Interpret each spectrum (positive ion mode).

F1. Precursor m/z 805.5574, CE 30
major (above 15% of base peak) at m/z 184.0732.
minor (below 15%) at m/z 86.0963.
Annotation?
[M+H]+ of PC 38:7, C46H78NO8P. What was isolated is the M+1 isotope of that ion. Estimated probability 0.92. Retention time: 553 s.

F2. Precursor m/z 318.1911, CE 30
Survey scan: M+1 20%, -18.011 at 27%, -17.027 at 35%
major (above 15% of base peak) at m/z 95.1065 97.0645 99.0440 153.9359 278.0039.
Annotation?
The ion is C15H28NO6+. This scan alone may not settle the call. Estimated probability 0.93. Retention time: 553 s.
Annotated peaks: 97.0645 C6H9O+; 99.0440 C5H7O2+

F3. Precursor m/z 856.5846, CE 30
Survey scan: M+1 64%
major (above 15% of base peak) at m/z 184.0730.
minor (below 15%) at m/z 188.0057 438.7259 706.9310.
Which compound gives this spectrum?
C50H83NO8P+; most likely C50H82NO8P as [M+H]+. No structure assigned. Likely class: Glycerophospholipids. Estimated probability 0.79. Retention time: 552 s.
Annotated peaks: 184.0730 C5H15NO4P+

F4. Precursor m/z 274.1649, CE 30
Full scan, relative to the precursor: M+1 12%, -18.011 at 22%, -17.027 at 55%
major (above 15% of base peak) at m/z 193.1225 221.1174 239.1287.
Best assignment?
C13H24NO5+; most likely C13H20O5 as [M+NH4]+. No structure assigned. Estimated probability 0.99. Retention time: 548 s.
Annotated peaks: 193.1225 C12H17O2+ (loss of CH7NO3); 221.1174 C13H17O3+ (loss of 2 H2O + NH3)

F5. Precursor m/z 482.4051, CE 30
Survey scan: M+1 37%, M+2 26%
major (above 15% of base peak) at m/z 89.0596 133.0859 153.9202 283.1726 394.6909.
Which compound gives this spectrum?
C25H56NO7+; most likely C25H52O7 as [M+NH4]+. No structure assigned. Likely class: Organooxygen compounds. This scan alone may not settle the call. Estimated probability 0.87. Retention time: 548 s.
Ranked candidates for C25H52O7 [M+NH4]+: 25% CCCCCCCCCCCCCOCCOCCOCCOCCOCCOCCO; 5% CCCCCCCCCCCC(C)OCCOCCOCCOCCOCCOCCO (in silico); 70% none of these

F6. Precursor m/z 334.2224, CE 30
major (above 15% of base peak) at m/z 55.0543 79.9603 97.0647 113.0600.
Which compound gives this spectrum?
Tentative composition C16H32NO6+. Estimated probability 0.77. The spectrum may be mixed. Retention time: 548 s.
Annotated peaks: 55.0543 C4H7+; 97.0647 C6H9O+; 113.0600 C6H9O2+
Ranked candidates for C16H28O6 [M+NH4]+: 28% C=C(OCOCCCCOC(=O)C(=C)C(C)(C)O)C(C)(C)O; 72% none of these

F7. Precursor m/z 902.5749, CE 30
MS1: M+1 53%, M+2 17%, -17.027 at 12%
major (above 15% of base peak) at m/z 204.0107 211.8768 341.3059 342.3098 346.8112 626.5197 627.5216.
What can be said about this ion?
Tentative composition C47H85NO13P+. This scan alone may not settle the call. Estimated probability 0.70. Retention time: 554 s.
Annotated peaks: 341.3059 C24H39N+•; 627.5216 C40H69NO4+•

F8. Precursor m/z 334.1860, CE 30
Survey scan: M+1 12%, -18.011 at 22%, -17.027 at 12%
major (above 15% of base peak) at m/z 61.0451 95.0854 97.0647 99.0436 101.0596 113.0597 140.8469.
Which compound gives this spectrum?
The ion is C15H28NO7+. This scan alone may not settle the call. Estimated probability 0.96. Retention time: 552 s.
Annotated peaks: 95.0854 C7H11+; 97.0647 C6H9O+; 99.0436 C5H7O2+; 101.0596 C5H9O2+; 113.0597 C6H9O2+

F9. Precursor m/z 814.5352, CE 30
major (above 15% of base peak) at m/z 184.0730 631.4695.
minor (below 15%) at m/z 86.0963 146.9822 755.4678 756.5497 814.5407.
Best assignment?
Tentative composition C45H78NNaO8P+. Likely class: Glycerophospholipids. Estimated probability 0.67. The spectrum may be mixed. Retention time: 549 s.
Annotated peaks: 86.0963 C5H12N+; 146.9822 C2H5NaO4P+; 814.5407 precursor

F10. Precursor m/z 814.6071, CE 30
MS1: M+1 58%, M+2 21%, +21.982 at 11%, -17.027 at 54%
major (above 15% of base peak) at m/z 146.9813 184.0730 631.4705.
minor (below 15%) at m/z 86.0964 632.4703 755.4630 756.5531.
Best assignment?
Tentative composition C44H85N3O8P+. Another ion of the same compound would help confirm this. Estimated probability 0.68. Retention time: 548 s.
Annotated peaks: 86.0964 C5H12N+; 184.0730 C5H15NO4P+; 756.5531 C42H79NO8P+ (loss of C2H6N2)

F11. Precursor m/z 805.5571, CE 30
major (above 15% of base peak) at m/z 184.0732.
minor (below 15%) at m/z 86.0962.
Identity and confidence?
Likely the lipid PC 38:7 (C46H78NO8P, [M+H]+). What was isolated is the M+1 isotope of that ion. Estimated probability 0.88. Retention time: 546 s.

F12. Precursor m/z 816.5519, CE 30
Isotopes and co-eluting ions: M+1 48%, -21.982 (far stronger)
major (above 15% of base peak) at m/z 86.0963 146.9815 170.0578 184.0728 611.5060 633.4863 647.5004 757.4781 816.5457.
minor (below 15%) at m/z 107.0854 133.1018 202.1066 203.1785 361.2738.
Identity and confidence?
Tentative composition C45H80NNaO8P+. Likely class: Glycerophospholipids. Estimated probability 0.84. Retention time: 555 s.
Annotated peaks: 86.0963 C5H12N+; 107.0854 C8H11+; 133.1018 C10H13+; 146.9815 C2H5NaO4P+; 202.1066 C9H16NO4+; 203.1785 C15H23+; 361.2738 C23H37O3+; 611.5060 C43H65NO+•; 633.4863 C42H65O4+ (loss of C3H15NNaO4P); 757.4781 C42H71NaO8P+ (loss of C3H9N); 816.5457 precursor

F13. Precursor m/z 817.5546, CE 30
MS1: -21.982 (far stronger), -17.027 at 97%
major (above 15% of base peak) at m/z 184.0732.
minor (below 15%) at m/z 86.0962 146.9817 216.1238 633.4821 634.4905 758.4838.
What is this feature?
Tentative composition C45H80NNaO8P+. Likely class: Glycerophospholipids. What was isolated is the M+1 isotope of that ion. Estimated probability 0.82. Retention time: 549 s.

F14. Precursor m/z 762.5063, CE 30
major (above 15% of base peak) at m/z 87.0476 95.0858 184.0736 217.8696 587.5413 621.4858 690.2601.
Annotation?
Tentative composition C43H73NO8P+. Likely class: Glycerophospholipids. Estimated probability 0.82. The spectrum may be mixed. Retention time: 548 s.
Annotated peaks: 95.0858 C7H11+; 184.0736 C5H15NO4P+; 587.5413 C42H69N+•; 621.4858 C41H65O4+ (loss of C2H8NO4P)

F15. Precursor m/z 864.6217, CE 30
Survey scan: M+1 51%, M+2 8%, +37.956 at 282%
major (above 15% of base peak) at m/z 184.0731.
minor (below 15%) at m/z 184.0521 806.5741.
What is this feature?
Tentative composition C48H87N3O8P+. Another ion of the same compound would help confirm this. Estimated probability 0.65. Retention time: 553 s.
Annotated peaks: 184.0731 C5H15NO4P+

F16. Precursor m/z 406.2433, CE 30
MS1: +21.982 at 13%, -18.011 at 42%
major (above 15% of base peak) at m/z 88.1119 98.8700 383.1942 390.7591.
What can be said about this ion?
Tentative composition C19H36NO8+. This scan alone may not settle the call. Much of the strong signal is not assigned to this ion. Retention time: 551 s.

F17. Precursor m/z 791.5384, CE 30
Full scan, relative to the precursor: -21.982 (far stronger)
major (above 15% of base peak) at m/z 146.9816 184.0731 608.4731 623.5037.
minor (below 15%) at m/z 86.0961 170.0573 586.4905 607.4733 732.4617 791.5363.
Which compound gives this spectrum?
Tentative composition C43H78NNaO8P+. Likely class: Glycerophospholipids. What was isolated is the M+1 isotope of that ion. Estimated probability 0.85. Retention time: 552 s.

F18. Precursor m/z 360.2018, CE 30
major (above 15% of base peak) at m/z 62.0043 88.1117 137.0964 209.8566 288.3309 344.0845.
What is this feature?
Tentative composition C17H30NO7+. Another ion of the same compound would help confirm this. Much of the strong signal is not assigned to this ion. The spectrum may be mixed. Retention time: 551 s.

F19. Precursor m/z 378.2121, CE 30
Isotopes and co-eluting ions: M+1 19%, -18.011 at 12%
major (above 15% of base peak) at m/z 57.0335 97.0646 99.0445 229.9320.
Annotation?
Tentative composition C17H32NO8+. Estimated probability 0.60. Retention time: 547 s.
Annotated peaks: 57.0335 C3H5O+; 97.0646 C6H9O+; 99.0445 C5H7O2+

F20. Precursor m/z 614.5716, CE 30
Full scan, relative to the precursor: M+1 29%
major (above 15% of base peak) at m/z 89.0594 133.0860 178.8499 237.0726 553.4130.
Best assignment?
Tentative composition C37H76NO5+. Estimated probability 0.71. Retention time: 554 s.

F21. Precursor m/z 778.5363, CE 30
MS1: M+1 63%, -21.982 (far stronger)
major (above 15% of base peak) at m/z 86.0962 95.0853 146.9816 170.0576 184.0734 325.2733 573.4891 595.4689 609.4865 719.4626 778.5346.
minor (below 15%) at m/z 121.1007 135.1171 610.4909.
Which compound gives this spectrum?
C42H78NNaO8P+; most likely C42H78NO8P as [M+Na]+. No structure assigned. Likely class: Glycerophospholipids. This scan alone may not settle the call. Estimated probability 0.88. Retention time: 547 s.
Annotated peaks: 86.0962 C5H12N+; 95.0853 C7H11+; 121.1007 C9H13+; 135.1171 C10H15+; 146.9816 C2H5NaO4P+; 325.2733 C20H37O3+; 573.4891 C40H63NO+•; 609.4865 C40H65O4+ (loss of C2H13NNaO4P); 719.4626 C39H69NaO8P+ (loss of C3H9N); 778.5346 precursor

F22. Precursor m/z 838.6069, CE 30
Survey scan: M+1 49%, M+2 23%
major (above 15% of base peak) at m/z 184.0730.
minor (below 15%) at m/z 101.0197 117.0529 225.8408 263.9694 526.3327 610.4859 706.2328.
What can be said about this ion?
Tentative composition C46H85N3O8P+. Another ion of the same compound would help confirm this. Estimated probability 0.55. Retention time: 550 s.
Annotated peaks: 184.0730 C5H15NO4P+

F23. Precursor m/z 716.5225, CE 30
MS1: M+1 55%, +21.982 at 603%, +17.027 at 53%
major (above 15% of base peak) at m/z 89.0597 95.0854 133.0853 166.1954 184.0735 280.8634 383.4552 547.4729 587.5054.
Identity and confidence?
Tentative composition C39H75NO8P+. Likely class: Glycerophospholipids. Estimated probability 0.90. Retention time: 552 s.
Annotated peaks: 95.0854 C7H11+; 184.0735 C5H15NO4P+; 547.4729 C38H61NO+•

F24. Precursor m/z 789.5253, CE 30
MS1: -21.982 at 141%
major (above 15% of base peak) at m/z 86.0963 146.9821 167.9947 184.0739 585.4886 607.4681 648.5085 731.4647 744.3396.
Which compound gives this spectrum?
Tentative composition C45H75NO8P+. Likely class: Glycerophospholipids. What was isolated is the M+1 isotope of that ion. Estimated probability 0.83. Retention time: 554 s.

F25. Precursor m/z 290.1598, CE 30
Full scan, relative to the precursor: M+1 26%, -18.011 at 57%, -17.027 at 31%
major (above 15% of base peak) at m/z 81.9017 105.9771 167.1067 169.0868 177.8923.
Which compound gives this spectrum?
The ion is C13H24NO6+. This scan alone may not settle the call. Retention time: 551 s.

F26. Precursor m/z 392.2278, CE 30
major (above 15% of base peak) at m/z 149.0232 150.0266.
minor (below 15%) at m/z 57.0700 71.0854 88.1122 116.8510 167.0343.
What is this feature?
Tentative composition C18H34NO8+. This spectrum alone may not be enough to confirm it. Estimated probability 0.73. The spectrum may be mixed. Retention time: 549 s.
Annotated peaks: 57.0700 C4H9+; 71.0854 C5H11+; 149.0232 C8H5O3+; 167.0343 C8H7O4+

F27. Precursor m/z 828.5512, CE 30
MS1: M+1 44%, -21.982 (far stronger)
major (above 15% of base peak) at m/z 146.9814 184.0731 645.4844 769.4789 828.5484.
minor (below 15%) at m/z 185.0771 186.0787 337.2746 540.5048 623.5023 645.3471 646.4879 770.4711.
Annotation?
A weak lead: PC 38:6, C46H80NO8P, [M+Na]+. Estimated probability 0.65. Retention time: 550 s.
Annotated peaks: 146.9814 C2H5NaO4P+; 623.5023 C41H67O4+; 828.5484 precursor

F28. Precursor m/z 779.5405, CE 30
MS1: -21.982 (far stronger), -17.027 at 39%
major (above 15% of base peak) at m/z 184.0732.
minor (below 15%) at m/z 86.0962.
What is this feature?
Tentative composition C44H77NO8P+. Retention time: 546 s.

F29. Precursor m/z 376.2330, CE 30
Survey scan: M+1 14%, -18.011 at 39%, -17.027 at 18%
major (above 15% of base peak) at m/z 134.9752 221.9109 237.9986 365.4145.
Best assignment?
Tentative composition C18H34NO7+. This scan alone may not settle the call. Much of the strong signal is not assigned to this ion. Retention time: 552 s.

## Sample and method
Species: Caenorhabditis elegans
Mass spectrometer: Thermo Orbitrap ID-X Tribrid
Sample metadata: time: day 1 adult; medium: NGM plates with OP50, 51 mM NaCl; genotype: wild type; material: whole worms (day 1 adults); method: positive mode lipidomics, C18; sample source: C.Elegans tissue
Data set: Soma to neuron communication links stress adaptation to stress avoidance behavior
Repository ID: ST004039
